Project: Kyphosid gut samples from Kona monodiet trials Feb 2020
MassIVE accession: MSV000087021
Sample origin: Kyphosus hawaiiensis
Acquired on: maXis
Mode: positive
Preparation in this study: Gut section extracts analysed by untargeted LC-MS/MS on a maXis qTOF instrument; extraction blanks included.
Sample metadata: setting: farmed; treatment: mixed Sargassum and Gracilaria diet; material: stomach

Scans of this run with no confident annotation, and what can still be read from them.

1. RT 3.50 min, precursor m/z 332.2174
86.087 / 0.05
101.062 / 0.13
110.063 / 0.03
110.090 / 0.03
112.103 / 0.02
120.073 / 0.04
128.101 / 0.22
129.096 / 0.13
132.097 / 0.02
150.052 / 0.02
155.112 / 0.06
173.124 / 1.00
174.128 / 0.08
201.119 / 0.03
Tentative composition C15H30N3O5+. This scan alone may not settle the call. Some main peaks are unassigned, so the spectrum may be mixed.

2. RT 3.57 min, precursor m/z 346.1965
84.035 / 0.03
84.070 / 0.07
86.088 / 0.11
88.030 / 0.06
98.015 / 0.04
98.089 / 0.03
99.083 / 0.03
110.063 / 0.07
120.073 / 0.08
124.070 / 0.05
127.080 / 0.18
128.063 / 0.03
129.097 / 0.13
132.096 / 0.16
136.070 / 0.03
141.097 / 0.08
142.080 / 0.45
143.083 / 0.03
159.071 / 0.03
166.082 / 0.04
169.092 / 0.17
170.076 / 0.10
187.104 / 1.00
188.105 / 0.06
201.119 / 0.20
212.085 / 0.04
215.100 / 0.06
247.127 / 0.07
Composition C15H28N3O6+; not identified further. This scan alone may not settle the call. Some main peaks are unassigned, so the spectrum may be mixed.

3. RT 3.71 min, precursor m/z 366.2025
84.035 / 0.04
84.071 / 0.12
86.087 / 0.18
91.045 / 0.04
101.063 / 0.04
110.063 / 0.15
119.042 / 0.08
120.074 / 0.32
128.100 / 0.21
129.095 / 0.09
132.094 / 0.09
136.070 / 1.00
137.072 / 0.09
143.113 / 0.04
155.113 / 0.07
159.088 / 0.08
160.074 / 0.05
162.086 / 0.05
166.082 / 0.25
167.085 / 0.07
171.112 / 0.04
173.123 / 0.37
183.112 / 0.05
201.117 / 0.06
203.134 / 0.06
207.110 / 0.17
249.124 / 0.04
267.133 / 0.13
Composition C18H28N3O5+; not identified further. This scan alone may not settle the call. Some main peaks are unassigned, so the spectrum may be mixed.

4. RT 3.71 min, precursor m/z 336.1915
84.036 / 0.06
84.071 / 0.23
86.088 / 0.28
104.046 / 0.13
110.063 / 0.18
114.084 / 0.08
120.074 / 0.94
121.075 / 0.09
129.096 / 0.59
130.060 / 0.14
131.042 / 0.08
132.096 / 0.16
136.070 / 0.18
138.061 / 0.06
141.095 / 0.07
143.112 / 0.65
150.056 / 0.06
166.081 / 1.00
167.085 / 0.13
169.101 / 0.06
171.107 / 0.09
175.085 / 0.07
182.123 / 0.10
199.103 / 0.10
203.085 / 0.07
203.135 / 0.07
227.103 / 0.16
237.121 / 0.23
Composition C17H26N3O4+; not identified further. This scan alone may not settle the call. Some main peaks are unassigned, so the spectrum may be mixed.

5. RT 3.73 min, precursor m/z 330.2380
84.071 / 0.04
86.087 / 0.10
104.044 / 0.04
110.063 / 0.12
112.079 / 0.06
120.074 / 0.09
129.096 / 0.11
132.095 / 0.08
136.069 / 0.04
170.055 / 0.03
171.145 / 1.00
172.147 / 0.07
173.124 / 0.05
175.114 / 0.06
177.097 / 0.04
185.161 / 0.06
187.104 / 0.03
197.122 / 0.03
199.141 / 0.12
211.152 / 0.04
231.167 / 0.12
Tentative composition C16H32N3O4+. Some main peaks are unassigned, so the spectrum may be mixed.

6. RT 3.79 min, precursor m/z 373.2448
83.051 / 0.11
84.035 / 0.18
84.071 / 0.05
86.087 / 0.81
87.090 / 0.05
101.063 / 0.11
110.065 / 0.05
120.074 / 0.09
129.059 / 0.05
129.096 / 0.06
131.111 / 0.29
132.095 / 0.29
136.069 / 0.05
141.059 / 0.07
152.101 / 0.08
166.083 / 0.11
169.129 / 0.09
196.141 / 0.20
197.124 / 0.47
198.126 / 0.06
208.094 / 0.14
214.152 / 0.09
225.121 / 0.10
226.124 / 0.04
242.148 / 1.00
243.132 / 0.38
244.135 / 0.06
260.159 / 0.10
Composition C17H33N4O5+; not identified further. This scan alone may not settle the call.

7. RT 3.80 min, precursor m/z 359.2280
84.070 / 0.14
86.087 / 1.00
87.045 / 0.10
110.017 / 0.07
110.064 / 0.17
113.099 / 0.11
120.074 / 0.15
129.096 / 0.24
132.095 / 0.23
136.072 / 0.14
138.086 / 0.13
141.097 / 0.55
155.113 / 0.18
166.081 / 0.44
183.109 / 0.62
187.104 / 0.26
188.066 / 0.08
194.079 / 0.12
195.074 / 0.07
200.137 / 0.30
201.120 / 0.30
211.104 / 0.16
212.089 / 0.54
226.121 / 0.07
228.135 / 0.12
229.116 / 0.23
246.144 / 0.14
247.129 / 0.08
Tentative composition C16H31N4O5+. This scan alone may not settle the call.

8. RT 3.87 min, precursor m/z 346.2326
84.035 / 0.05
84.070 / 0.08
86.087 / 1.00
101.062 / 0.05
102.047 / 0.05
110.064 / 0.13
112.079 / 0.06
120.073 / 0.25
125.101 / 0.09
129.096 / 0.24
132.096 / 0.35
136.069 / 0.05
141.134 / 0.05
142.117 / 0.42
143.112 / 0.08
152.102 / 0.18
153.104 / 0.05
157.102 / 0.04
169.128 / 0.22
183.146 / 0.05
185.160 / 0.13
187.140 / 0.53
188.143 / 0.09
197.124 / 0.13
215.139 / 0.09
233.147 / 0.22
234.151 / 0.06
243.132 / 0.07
Tentative composition C16H32N3O5+. This scan alone may not settle the call. Some main peaks are unassigned, so the spectrum may be mixed.

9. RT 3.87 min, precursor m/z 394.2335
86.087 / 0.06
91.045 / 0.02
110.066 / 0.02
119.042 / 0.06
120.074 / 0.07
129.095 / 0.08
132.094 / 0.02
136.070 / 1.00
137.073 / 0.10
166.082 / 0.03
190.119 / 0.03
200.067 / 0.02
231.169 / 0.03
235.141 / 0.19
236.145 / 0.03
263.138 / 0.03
Tentative composition C20H32N3O5+. This scan alone may not settle the call. Some main peaks are unassigned, so the spectrum may be mixed.

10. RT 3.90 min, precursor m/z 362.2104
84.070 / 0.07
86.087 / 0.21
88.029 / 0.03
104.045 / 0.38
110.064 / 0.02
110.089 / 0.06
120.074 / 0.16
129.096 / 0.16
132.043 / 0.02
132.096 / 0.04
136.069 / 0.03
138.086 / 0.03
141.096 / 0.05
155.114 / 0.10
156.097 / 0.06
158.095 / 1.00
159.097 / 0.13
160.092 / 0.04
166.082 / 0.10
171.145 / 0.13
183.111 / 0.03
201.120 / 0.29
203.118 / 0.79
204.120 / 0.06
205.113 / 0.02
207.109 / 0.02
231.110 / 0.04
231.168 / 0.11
Tentative composition C16H32N3O4S+. This scan alone may not settle the call.

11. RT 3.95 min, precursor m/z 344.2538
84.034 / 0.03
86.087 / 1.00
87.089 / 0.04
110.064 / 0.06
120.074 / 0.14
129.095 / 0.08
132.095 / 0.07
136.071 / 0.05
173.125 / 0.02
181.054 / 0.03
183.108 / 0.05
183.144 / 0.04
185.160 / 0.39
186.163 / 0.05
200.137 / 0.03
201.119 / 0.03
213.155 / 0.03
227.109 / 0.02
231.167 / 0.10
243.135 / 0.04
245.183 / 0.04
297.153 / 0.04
Composition C17H34N3O4+; not identified further. This scan alone may not settle the call. Some main peaks are unassigned, so the spectrum may be mixed.

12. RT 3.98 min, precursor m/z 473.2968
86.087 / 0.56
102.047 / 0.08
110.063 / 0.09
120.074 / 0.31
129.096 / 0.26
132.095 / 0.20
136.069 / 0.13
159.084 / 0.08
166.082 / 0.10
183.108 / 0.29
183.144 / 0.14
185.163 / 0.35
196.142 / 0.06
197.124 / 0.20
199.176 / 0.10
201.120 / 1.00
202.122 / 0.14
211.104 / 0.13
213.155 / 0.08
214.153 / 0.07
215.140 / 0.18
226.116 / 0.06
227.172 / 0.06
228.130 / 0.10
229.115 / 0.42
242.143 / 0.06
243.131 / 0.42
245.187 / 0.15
Tentative composition C22H41N4O7+. This scan alone may not settle the call. Some main peaks are unassigned, so the spectrum may be mixed.

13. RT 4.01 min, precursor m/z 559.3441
86.087 / 0.99
129.095 / 0.26
136.068 / 0.40
159.086 / 0.18
169.131 / 0.17
171.108 / 0.44
173.124 / 0.41
185.160 / 0.38
197.125 / 0.15 <C5H17N4O4+>
199.177 / 0.16
201.121 / 0.31
202.077 / 0.29
228.130 / 0.43 <C5H18N5O5+>
229.116 / 0.16 <C8H15N5O3+•>
240.134 / 0.29 <C11H18N3O3+>
245.183 / 0.24
269.160 / 0.24
287.170 / 0.52
293.114 / 0.31
297.153 / 1.00
298.158 / 0.24
315.166 / 0.69 <C13H23N4O5+>
316.166 / 0.16
382.245 / 0.21
400.251 / 0.30
410.238 / 0.20 <C19H32N5O5+>
428.250 / 0.14 <C19H34N5O6+>
559.348 / 0.17 <C25H47N6O8+ precursor>
Likely formula C25H46N6O8 ([M+H]+, ion C25H47N6O8+). (p = 0.89)

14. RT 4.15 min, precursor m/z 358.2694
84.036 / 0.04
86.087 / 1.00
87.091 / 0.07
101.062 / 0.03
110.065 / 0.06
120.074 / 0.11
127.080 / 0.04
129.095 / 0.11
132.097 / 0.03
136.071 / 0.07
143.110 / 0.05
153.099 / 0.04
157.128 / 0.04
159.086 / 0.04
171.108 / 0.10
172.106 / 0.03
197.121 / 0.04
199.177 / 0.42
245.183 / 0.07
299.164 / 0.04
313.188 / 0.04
Composition C18H36N3O4+; not identified further. This scan alone may not settle the call. Some main peaks are unassigned, so the spectrum may be mixed.

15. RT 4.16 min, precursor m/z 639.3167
86.087 / 0.12
101.064 / 0.06
104.046 / 0.07
119.075 / 0.17
120.074 / 0.14
129.097 / 0.11
136.069 / 0.12
155.113 / 0.10
166.077 / 0.06
169.128 / 0.14
195.074 / 0.12
200.100 / 0.07
202.117 / 0.11
203.120 / 0.10
212.101 / 0.07
213.082 / 0.09 <C4H13N4O6+>
217.135 / 0.12
230.111 / 1.00 <C7H14N6O3+•>
231.113 / 0.24
232.114 / 0.09
233.162 / 0.07 <C9H21N4O3+>
245.131 / 0.08
295.128 / 0.09
297.122 / 0.12
313.185 / 0.05
328.225 / 0.09
343.197 / 0.35
344.196 / 0.05
Tentatively CCC(C)C(NC(=O)C(CCC(N)=O)NC(=O)C(N)C(C)O)C(=O)NC(CCSC)C(=O)NC(Cc1ccccc1)C(=O)O or a related isomer (C29H46N6O8S, [M+H]+). (p = 0.50).
Possible structures for C29H46N6O8S [M+H]+ (probability): CCC(C)C(NC(=O)C(CCC(N)=O)NC(=O)C(N)C(C)O)C(=O)NC(CCSC)C(=O)NC(Cc1ccccc1)C(=O)O 40%; CSCCC(NC(=O)C(CCC(N)=O)NC(=O)C(N)C(C)O)C(=O)NC(CC(C)C)C(=O)NC(Cc1ccccc1)C(=O)O (in silico) 3%; none of these 57%
